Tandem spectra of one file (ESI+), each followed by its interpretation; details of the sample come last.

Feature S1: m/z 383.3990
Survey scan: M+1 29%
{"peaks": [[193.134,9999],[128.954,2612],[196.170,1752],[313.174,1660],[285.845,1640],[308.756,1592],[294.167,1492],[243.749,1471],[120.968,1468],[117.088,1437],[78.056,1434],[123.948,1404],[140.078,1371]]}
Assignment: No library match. Ranked ion formulas (unconfirmed): C24H51N2O+ (score 0.14, explains 24%). By mass alone: 78.056 C2H8NO2+. Observed at 7.6 min. CE 35.

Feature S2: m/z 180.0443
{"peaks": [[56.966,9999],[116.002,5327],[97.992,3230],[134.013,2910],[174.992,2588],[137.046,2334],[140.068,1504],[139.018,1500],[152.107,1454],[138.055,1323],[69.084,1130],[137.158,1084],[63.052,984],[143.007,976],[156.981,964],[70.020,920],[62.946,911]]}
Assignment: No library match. No confident formula. Observed at 8.0 min. CE 35.

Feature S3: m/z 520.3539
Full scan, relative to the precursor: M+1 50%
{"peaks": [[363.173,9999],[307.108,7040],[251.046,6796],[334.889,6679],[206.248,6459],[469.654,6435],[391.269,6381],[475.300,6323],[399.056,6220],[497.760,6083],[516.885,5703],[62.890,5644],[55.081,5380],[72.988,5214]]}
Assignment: Tentative composition C30H51NO4P+. A better scan would help confirm this. Much of the strong signal is not assigned to this ion. Observed at 6.1 min. CE 35.

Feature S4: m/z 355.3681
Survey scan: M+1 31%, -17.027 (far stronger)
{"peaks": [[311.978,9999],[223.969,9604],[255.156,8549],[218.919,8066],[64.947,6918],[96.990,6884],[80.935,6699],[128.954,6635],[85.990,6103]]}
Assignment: The ion is C22H47N2O+. Another ion of the same compound would help confirm this. Much of the strong signal is not assigned to this ion. Observed at 7.2 min. CE 35.

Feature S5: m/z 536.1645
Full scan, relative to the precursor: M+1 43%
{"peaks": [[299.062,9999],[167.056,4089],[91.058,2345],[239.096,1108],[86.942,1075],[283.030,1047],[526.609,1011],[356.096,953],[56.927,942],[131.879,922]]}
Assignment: Likely siloxane background ion. (p = 0.95). Observed at 6.6 min. CE 35.

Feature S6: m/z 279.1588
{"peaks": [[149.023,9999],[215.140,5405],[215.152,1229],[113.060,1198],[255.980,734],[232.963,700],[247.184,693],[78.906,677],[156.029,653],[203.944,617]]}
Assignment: C16H23O4+; most likely C16H22O4 as [M+H]+. No structure assigned. Class: Benzene and substituted derivatives. (p = 0.74). Observed at 6.4 min. CE 35.
Ranked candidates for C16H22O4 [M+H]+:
  Octyl hydrogen phthalate, CCCCCCCCOC(=O)c1ccccc1C(=O)O 0.21
  Diisobutyl phthalate, CC(C)COC(=O)c1ccccc1C(=O)OCC(C)C 0.05
  Dibutyl phthalate, CCCCOC(=O)c1ccccc1C(=O)OCCCC 0.04
  other 0.70
Peaks:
  149.023 C8H5O3+
  113.060 C6H9O2+

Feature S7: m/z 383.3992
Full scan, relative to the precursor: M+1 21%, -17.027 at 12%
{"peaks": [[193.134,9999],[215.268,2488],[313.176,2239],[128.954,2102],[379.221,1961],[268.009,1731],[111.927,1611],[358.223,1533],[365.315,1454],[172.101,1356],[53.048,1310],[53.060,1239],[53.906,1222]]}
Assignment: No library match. Ranked ion formulas (unconfirmed): C24H51N2O+ (score 0.14, explains 17%). Observed at 6.4 min. CE 35.

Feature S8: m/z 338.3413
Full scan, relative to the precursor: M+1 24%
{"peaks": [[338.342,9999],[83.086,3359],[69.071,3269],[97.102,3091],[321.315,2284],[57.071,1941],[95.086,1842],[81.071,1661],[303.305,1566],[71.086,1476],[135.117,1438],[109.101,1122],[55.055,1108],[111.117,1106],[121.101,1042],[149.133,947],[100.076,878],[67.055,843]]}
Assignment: C22H44NO+; most likely C22H43NO as [M+H]+. No structure assigned. Class: Fatty Acyls. (p = 0.94). Observed at 7.3 min. CE 35.
Peaks:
  338.342 precursor
  321.315 C22H41O+ loss of NH3
  303.305 C22H39+ loss of H2O + NH3
  149.133 C11H17+
  135.117 C10H15+
  121.101 C9H13+
  111.117 C8H15+
  109.101 C8H13+
  100.076 C5H10NO+
  97.102 C7H13+
  95.086 C7H11+
  83.086 C6H11+
  81.071 C6H9+
  71.086 C5H11+
  69.071 C5H9+
  67.055 C5H7+
  57.071 C4H9+
  55.055 C4H7+

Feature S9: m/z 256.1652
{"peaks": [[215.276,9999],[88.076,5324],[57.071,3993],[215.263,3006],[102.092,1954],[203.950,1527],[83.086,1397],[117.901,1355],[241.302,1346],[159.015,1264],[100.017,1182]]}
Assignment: Tentative composition C12H22N3O3+. A better scan would help confirm this. The spectrum may be mixed. Observed at 5.9 min. CE 35.

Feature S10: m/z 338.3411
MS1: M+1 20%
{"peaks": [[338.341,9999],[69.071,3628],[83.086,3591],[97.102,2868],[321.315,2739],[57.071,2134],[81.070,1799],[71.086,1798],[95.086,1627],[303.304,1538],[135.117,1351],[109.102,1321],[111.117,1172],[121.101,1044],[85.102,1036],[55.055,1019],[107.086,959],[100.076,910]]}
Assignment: C22H44NO+; most likely C22H43NO as [M+H]+. No structure assigned. Class: Fatty Acyls. (p = 0.94). Observed at 7.7 min. CE 35.
Peaks:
  338.341 precursor
  135.117 C10H15+
  121.101 C9H13+
  111.117 C8H15+
  109.102 C8H13+
  107.086 C8H11+
  100.076 C5H10NO+
  97.102 C7H13+
  95.086 C7H11+
  85.102 C6H13+
  83.086 C6H11+
  81.070 C6H9+
  71.086 C5H11+
  69.071 C5H9+
  57.071 C4H9+
  55.055 C4H7+

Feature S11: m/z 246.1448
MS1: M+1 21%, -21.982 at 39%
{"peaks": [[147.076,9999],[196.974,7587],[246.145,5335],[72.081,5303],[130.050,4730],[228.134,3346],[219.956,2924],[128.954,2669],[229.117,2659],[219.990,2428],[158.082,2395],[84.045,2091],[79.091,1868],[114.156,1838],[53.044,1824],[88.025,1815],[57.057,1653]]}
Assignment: Tentative composition C10H20N3O4+. Class: Carboxylic acids and derivatives. (p = 0.70). Observed at 7.5 min. CE 35.
Ranked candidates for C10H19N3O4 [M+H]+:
  H-Val-Gln-OH, CC(C)C(N)C(=O)NC(CCC(N)=O)C(=O)O 0.34
  other 0.66
Peaks:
  246.145 precursor
  228.134 C10H18N3O3+ loss of H2O
  158.082 C7H12NO3+ loss of C3H8N2O
  147.076 C5H11N2O3+ loss of C5H9NO
  130.050 C5H8NO3+
  84.045 C4H6NO+
  72.081 C4H10N+

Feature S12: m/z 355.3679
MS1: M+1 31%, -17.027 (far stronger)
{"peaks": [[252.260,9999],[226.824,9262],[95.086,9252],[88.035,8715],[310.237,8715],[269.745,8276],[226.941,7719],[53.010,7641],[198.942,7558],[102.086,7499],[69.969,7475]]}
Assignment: The ion is C22H47N2O+. Another ion of the same compound would help confirm this. Much of the strong signal is not assigned to this ion. Observed at 6.5 min. CE 35.

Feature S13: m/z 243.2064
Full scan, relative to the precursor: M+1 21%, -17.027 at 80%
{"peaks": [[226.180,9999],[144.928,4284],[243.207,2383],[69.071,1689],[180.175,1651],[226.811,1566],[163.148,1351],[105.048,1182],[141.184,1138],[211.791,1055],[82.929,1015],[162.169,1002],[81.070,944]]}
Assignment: Tentative composition C13H27N2O2+. A better scan would help confirm this. Observed at 7.2 min. CE 35.

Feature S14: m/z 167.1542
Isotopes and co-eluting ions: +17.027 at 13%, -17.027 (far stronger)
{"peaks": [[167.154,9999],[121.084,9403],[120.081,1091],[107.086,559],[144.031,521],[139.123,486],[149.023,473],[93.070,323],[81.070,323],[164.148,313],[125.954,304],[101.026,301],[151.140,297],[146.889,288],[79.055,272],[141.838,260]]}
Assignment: Tentative composition C10H19N2+. Much of the strong signal is not assigned to this ion. Observed at 6.5 min. CE 35.

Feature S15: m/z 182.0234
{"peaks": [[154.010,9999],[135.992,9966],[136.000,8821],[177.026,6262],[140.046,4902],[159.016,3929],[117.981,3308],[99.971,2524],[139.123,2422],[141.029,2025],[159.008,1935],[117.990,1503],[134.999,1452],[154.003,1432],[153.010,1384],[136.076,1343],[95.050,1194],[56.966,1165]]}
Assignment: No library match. No confident formula. The spectrum may be mixed. Observed at 7.8 min. CE 35.

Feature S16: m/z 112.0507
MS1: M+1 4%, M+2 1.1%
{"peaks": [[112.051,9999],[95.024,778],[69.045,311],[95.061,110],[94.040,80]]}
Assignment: Likely Cytosine, N=c1ccnc(O)[nH]1 (C4H5N3O, [M+H]+). Class: Diazines. (p = 0.71). Observed at 7.4 min. CE 35.
Ranked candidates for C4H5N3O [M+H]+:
  Cytosine, N=c1ccnc(O)[nH]1 0.71
  other 0.29
Peaks:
  112.051 precursor
  95.024 C4H3N2O+ loss of NH3
  94.040 C4H4N3+ loss of H2O
  69.045 C3H5N2+ loss of HNCO

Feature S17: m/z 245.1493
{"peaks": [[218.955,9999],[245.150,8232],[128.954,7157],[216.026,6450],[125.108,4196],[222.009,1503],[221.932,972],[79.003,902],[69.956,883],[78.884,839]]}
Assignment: The ion is C11H21N2O4+. Another ion of the same compound would help confirm this. Much of the strong signal is not assigned to this ion. Observed at 7.8 min. CE 35.

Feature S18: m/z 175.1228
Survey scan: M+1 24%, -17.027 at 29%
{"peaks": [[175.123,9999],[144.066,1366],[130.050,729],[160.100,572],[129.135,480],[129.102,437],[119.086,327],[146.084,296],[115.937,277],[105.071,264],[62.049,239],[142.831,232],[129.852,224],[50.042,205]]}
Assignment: Tentative composition C11H15N2+. A better scan would help confirm this. Observed at 7.2 min. CE 35.

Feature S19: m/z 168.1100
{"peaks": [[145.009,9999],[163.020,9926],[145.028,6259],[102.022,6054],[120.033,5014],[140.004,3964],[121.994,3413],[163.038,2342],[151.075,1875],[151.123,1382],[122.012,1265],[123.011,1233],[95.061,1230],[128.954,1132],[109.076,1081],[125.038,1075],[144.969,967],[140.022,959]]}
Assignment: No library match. No confident formula. The spectrum may be mixed. Observed at 7.9 min. CE 35.

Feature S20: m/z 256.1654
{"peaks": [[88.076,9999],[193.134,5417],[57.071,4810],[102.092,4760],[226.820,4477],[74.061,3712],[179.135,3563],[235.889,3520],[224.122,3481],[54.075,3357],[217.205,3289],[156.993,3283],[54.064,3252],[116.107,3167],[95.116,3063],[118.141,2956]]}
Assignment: Tentative composition C12H22N3O3+. A better scan would help confirm this. The spectrum may be mixed. Observed at 6.4 min. CE 35.

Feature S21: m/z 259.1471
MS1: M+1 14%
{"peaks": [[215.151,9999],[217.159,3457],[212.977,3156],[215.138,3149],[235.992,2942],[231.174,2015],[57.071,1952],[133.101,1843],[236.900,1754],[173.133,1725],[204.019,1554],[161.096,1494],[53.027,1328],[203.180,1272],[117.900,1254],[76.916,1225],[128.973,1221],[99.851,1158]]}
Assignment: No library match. No confident formula. By mass alone: 133.101 C10H13+. Observed at 7.8 min. CE 35.

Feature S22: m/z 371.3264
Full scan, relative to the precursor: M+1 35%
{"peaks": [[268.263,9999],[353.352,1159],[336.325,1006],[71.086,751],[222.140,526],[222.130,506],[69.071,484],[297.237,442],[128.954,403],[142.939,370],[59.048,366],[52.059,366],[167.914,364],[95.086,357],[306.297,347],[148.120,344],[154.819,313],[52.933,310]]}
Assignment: The ion is C21H43N2O3+. A better scan would help confirm this. (p = 0.97). Observed at 6.4 min. CE 35.
Peaks:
  268.263 C17H34NO+
  71.086 C5H11+
  69.071 C5H9+

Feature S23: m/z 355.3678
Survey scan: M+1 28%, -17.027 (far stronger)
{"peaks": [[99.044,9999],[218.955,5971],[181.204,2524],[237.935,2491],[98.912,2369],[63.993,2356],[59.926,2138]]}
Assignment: The ion is C22H47N2O+. Another ion of the same compound would help confirm this. Much of the strong signal is not assigned to this ion. Observed at 8.4 min. CE 35.

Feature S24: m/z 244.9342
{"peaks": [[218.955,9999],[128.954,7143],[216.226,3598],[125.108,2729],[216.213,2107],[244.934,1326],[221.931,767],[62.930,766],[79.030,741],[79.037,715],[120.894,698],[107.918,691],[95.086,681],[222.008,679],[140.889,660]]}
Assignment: Likely inorganic or metal-containing ion. (p = 0.80) The spectrum may be mixed. Observed at 8.1 min. CE 35.

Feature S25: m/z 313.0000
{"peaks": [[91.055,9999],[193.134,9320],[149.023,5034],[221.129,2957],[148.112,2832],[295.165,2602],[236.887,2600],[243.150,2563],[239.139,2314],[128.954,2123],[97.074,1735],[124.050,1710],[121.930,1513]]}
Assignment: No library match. No confident formula. By mass alone: 149.023 C8H5O3+, 91.055 C7H7+. The spectrum may be mixed. Observed at 7.8 min. CE 35.

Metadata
Mass spectrometer: Q Exactive
Study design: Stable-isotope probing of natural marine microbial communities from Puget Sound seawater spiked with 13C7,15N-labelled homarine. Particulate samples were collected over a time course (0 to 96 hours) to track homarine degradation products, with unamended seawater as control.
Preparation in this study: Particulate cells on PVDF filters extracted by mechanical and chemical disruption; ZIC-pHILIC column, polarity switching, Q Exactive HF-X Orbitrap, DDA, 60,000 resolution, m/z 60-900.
Method: HILIC positive mode DDA
Time: 0 hours
Setting: Puget Sound seawater, 8 m depth, summer
Latitude and longitude as deposited: 48.15 N, 123.01 W
Treatment: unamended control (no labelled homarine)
Material: marine particulate matter on filter
Project: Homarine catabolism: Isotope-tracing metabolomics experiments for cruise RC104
